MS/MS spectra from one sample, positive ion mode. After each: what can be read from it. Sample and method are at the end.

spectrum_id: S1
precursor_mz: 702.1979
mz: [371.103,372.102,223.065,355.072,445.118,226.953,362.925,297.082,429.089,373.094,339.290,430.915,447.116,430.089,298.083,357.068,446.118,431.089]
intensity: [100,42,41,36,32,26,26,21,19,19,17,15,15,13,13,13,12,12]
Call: Reads as siloxane background ion. This scan alone may not settle the call. tR 36.6 min.

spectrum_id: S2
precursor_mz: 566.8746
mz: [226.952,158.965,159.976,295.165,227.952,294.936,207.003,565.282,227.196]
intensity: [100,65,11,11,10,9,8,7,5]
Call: Reads as inorganic or metal-containing ion. tR 36.6 min.

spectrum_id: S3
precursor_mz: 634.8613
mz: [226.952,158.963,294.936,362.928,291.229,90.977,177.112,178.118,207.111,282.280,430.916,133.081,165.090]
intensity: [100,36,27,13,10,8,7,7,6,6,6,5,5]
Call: Reads as inorganic or metal-containing ion. tR 36.6 min.

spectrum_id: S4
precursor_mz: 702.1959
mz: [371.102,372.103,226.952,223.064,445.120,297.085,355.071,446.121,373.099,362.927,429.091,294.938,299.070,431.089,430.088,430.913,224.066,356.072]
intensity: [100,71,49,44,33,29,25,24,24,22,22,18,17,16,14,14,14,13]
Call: Reads as siloxane background ion. This scan alone may not settle the call. tR 36.7 min.

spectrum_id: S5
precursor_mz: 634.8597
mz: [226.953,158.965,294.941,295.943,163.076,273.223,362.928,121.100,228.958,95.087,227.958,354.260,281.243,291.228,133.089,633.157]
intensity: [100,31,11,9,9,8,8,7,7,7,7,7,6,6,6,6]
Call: Reads as inorganic or metal-containing ion. tR 36.6 min.

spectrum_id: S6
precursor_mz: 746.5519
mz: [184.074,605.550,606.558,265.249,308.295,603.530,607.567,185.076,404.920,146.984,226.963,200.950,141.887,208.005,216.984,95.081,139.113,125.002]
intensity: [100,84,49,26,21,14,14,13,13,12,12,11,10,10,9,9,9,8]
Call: Low-mass fragments fit 139.113 C9H15O+. Formula: undetermined. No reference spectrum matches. tR 36.6 min.

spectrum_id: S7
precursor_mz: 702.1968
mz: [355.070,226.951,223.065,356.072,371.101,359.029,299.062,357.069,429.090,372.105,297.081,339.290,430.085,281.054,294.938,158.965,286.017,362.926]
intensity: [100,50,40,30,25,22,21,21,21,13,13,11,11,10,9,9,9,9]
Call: Reads as siloxane background ion. tR 36.7 min.

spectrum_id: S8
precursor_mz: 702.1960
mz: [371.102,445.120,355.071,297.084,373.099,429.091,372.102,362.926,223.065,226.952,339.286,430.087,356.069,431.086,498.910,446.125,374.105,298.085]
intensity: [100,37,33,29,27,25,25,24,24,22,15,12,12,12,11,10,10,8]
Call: Reads as siloxane background ion. This scan alone may not settle the call. tR 36.6 min.

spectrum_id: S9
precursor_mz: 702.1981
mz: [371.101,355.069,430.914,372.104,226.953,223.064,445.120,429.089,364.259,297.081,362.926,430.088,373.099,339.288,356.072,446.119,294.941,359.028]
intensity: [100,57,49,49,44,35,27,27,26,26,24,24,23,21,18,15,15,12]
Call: Reads as siloxane background ion. This scan alone may not settle the call. tR 37.2 min.

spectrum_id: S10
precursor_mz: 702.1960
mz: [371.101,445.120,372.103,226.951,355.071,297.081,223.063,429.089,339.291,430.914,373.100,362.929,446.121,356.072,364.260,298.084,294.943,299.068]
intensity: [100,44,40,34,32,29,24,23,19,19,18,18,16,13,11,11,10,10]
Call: Reads as siloxane background ion. This scan alone may not settle the call. tR 36.6 min.

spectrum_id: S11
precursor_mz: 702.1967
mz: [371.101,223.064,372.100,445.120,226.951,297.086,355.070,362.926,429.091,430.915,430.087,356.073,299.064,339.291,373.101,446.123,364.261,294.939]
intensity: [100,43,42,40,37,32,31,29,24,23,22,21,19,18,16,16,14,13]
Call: Reads as siloxane background ion. This scan alone may not settle the call. tR 37.2 min.

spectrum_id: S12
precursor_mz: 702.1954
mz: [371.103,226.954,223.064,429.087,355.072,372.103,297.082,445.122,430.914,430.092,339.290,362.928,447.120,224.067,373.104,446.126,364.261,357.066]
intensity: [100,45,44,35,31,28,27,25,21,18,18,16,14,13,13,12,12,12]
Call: Reads as siloxane background ion. This scan alone may not settle the call. tR 36.9 min.

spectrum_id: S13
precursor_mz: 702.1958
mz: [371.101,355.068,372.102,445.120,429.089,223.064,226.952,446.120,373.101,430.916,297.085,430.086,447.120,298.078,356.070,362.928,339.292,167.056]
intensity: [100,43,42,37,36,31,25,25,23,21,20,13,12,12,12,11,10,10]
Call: Reads as siloxane background ion. This scan alone may not settle the call. tR 36.9 min.

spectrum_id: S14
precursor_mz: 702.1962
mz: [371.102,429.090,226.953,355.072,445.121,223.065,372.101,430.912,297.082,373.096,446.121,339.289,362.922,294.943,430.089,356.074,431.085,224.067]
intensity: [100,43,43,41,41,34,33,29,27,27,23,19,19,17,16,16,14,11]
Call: Reads as siloxane background ion. This scan alone may not settle the call. tR 36.7 min.

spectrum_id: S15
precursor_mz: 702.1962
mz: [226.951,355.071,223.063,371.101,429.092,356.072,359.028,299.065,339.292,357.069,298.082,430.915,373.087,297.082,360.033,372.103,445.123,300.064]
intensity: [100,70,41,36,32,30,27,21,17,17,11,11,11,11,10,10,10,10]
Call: Reads as siloxane background ion. tR 36.8 min.

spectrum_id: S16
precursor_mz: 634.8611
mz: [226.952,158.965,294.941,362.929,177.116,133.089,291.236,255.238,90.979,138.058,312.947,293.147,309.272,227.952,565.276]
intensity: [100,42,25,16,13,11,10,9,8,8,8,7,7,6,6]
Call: Reads as inorganic or metal-containing ion. tR 36.6 min.

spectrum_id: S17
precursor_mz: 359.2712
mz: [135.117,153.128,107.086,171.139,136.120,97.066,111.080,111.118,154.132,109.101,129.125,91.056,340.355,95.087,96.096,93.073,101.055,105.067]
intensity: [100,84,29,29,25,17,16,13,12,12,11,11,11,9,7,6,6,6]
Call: Tentative formulas, best first: C22H35N2O2+, score 0.51. The first would be C22H34N2O2 as [M+H]+. If C22H35N2O2+: peaks explained: 171.139 C10H19O2+, 153.128 C10H17O+, 135.117 C10H15+, 111.118 C8H15+, 111.080 C7H11O+, 109.101 C8H13+, 107.086 C8H11+, 105.067 C3H9N2O2+, 97.066 C6H9O+, 95.087 C7H11+, 91.056 C7H7+. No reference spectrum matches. tR 37.1 min.

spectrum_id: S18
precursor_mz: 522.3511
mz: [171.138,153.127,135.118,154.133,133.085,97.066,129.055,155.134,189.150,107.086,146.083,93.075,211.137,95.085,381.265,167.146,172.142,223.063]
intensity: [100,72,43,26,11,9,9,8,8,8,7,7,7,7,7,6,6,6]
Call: Low-mass fragments fit 135.118 C10H15+, 107.086 C8H11+. Formula: undetermined. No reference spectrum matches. tR 37.0 min.

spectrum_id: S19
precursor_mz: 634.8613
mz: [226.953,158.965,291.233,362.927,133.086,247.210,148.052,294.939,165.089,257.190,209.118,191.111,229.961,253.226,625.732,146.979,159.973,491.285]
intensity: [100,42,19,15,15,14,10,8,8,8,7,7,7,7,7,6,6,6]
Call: Reads as inorganic or metal-containing ion. tR 36.7 min.

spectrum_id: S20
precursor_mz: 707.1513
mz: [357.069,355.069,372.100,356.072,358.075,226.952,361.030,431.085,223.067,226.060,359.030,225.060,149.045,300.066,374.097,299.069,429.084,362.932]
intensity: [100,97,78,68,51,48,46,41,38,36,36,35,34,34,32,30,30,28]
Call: Formula: undetermined. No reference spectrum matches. tR 36.8 min.

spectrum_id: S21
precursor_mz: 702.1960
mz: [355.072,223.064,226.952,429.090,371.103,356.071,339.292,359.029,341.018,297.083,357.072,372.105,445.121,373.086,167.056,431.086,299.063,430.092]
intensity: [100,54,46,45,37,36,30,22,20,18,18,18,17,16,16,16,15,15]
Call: Reads as siloxane background ion. tR 37.1 min.

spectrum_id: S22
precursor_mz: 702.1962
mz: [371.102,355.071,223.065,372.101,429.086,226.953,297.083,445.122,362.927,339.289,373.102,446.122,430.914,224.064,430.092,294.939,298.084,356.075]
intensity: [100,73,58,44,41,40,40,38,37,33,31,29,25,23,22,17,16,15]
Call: Reads as siloxane background ion. This scan alone may not settle the call. tR 36.8 min.

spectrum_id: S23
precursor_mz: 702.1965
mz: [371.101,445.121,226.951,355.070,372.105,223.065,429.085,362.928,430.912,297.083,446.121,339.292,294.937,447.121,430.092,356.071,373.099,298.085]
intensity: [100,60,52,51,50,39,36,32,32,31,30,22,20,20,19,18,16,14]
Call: Reads as siloxane background ion. This scan alone may not settle the call. tR 36.7 min.

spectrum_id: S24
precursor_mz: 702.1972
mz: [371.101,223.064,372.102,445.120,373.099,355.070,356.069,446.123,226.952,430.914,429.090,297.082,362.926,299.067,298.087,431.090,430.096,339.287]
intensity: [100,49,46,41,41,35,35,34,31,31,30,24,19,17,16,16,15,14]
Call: Reads as siloxane background ion. This scan alone may not settle the call. tR 36.8 min.

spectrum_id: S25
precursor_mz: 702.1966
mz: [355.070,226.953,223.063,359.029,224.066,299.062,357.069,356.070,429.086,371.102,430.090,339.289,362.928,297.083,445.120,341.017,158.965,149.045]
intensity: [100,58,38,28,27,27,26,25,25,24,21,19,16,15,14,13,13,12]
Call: Reads as siloxane background ion. tR 36.8 min.

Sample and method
Species: Pseudomonas aeruginosa
MS platform: maXis
Preparation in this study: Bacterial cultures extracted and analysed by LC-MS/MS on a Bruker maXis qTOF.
Treatment: phenazine-1-carboxamide
Genotype: wild type
Strain: PAO1
Data set: Paeruginosa PAO1 - PhzF2 metabolomics
